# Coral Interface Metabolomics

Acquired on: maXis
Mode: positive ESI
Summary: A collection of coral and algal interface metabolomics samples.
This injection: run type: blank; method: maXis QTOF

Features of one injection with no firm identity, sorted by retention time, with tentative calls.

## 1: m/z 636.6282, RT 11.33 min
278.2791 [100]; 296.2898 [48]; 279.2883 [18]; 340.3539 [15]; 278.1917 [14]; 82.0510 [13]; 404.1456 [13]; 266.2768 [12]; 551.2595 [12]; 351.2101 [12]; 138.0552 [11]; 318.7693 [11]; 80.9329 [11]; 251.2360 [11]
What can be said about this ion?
Tentative composition C41H82NO3+. Much of the strong signal is not assigned to this ion.

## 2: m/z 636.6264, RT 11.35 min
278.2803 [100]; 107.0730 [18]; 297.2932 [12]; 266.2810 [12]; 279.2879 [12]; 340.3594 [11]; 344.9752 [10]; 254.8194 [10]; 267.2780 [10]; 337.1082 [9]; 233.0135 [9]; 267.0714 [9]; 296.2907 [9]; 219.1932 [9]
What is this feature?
Tentative composition C41H82NO3+. Much of the strong signal is not assigned to this ion.

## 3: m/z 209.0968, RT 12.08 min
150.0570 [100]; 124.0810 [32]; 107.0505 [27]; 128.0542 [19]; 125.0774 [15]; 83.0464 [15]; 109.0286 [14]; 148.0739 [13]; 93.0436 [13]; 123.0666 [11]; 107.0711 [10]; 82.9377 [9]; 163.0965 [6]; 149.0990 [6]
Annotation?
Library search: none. No formula scored well. Low-mass fragments fit 107.0711 C4H11O3+.

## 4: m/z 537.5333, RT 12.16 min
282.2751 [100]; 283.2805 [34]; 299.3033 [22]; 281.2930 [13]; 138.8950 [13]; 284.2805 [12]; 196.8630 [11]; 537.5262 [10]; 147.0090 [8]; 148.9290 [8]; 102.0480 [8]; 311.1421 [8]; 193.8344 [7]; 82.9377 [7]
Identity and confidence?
Tentative composition C34H69N2O2+. This scan alone may not settle the call. Much of the strong signal is not assigned to this ion.

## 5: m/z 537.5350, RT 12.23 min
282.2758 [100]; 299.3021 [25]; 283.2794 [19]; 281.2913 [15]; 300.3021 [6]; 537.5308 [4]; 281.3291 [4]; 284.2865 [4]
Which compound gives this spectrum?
Tentative composition C34H69N2O2+. This scan alone may not settle the call. Much of the strong signal is not assigned to this ion.

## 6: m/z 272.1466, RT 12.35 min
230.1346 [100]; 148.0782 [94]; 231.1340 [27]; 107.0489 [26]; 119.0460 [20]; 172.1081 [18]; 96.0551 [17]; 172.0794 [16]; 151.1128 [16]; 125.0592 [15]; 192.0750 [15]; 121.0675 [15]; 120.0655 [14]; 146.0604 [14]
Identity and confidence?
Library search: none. No formula scored well. Low-mass fragments fit 120.0655 C4H10NO3+, 96.0551 C4H6N3+.

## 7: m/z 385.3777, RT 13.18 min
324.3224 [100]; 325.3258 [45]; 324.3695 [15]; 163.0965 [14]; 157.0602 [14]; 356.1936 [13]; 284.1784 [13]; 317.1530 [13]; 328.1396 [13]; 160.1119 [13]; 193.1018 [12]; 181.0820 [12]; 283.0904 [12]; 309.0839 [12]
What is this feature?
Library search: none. No formula scored well. Low-mass fragments fit 160.1119 C11H14N+, 157.0602 C6H9N2O3+.
